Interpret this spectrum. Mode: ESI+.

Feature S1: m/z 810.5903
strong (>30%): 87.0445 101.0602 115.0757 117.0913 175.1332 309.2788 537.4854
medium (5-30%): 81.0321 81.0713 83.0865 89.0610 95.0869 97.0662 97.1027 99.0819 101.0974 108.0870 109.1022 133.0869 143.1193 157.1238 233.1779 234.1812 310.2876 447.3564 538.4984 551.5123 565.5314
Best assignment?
Small ions: 117.0913 C6H13O2+, 115.0757 C6H11O2+, 101.0602 C5H9O2+, 87.0445 C4H7O2+, 83.0865 C6H11+. Observed at 7.3 min.

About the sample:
Source given for the study: environmental samples
Mass spectrometer: Q Exactive
Study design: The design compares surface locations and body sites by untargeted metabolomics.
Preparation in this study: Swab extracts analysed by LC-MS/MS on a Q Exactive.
Material: car surface swab
Area: driver
Study: MS Human habitat Group 3
